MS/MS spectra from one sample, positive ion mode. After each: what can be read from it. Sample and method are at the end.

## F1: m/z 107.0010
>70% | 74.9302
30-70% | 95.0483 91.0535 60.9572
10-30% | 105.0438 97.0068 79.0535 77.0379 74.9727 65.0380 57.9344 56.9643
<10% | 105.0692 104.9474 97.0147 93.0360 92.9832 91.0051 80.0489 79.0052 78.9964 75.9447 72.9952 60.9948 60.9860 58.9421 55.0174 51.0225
No confident formula. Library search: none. Retention time: 17.7 min.

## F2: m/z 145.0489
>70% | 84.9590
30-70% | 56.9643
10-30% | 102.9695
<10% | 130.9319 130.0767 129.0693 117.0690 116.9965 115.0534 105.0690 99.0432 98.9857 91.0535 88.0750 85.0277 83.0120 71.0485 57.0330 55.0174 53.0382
Ion formula C6H9O4+; adduct and structure open. A better scan would help confirm this. Some main peaks are unassigned, so the spectrum may be mixed. Retention time: 17.7 min.

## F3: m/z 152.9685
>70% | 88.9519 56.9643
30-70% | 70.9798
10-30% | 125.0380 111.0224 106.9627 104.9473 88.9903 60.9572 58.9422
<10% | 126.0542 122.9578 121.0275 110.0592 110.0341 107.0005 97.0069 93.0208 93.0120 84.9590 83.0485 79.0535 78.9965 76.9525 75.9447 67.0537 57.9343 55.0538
Neutral losses: CH2O2 to 106.9627, CH2O2 + H2O to 88.9519. No confident formula. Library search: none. Retention time: 17.7 min.

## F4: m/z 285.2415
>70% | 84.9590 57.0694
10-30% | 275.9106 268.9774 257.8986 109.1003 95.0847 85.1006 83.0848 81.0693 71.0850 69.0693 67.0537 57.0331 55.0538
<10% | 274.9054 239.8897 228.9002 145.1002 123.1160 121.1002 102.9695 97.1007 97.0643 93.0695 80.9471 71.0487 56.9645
Ion formula C17H33O3+; adduct and structure open. Retention time: 17.7 min.
Assigned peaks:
- 145.1002 C11H13+
- 123.1160 C9H15+
- 121.1002 C9H13+
- 109.1003 C8H13+
- 97.1007 C7H13+
- 97.0643 C6H9O+
- 95.0847 C7H11+
- 93.0695 C7H9+
- 85.1006 C6H13+
- 83.0848 C6H11+
- 81.0693 C6H9+
- 71.0850 C5H11+
- 71.0487 C4H7O+
- 69.0693 C5H9+
- 67.0537 C5H7+
- 57.0694 C4H9+
- 57.0331 C3H5O+
- 55.0538 C4H7+

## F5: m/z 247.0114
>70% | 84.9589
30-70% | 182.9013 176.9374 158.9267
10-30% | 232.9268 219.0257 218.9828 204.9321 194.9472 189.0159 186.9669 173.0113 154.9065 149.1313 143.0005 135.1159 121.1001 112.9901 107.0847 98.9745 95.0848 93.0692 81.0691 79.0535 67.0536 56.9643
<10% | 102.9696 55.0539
Reads as calcium adduct ion (CaC7H11O7+). Retention time: 17.7 min.

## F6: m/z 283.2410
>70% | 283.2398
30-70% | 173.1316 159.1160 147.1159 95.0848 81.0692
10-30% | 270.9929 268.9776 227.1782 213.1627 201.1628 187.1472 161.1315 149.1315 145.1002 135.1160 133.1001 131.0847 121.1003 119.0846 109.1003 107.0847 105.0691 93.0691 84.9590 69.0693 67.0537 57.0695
Tentative composition C21H31+. Retention time: 17.7 min.
Assigned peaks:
- 283.2398 precursor
- 227.1782 C17H23+ (loss of C4H8)
- 213.1627 C16H21+ (loss of C5H10)
- 201.1628 C15H21+ (loss of C6H10)
- 187.1472 C14H19+ (loss of C7H12)
- 173.1316 C13H17+
- 161.1315 C12H17+
- 159.1160 C12H15+
- 149.1315 C11H17+
- 147.1159 C11H15+
- 145.1002 C11H13+
- 135.1160 C10H15+
- 133.1001 C10H13+
- 131.0847 C10H11+
- 121.1003 C9H13+
- 119.0846 C9H11+
- 109.1003 C8H13+
- 107.0847 C8H11+
- 105.0691 C8H9+
- 95.0848 C7H11+
- 93.0691 C7H9+
- 81.0692 C6H9+
- 69.0693 C5H9+
- 67.0537 C5H7+
- 57.0695 C4H9+

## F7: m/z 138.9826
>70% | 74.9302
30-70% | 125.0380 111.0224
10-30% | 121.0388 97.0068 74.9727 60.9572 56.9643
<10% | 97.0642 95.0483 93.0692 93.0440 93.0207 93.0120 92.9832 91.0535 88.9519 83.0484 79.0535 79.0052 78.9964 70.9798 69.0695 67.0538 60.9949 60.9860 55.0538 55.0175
No confident formula. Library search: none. Retention time: 17.7 min.

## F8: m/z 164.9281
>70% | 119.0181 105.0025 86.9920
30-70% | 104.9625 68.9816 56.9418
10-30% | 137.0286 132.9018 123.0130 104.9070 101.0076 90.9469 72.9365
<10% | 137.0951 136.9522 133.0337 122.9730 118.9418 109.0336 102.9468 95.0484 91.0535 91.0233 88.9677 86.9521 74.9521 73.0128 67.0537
Neutral losses: CH4O to 132.9018, C2H4O2 to 104.9070. No confident formula. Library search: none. Retention time: 17.7 min.

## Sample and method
Source: Homo sapiens
MS platform: Orbitrap Fusion Lumos
Study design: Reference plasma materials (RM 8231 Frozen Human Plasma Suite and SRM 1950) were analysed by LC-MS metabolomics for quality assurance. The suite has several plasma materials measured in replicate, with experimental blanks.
Extract: cold ethanol protein precipitation
Group: suite 2 material B
Material: plasma (NIST RM 8231 suite)
Method: C18 HSS T3, positive mode
Data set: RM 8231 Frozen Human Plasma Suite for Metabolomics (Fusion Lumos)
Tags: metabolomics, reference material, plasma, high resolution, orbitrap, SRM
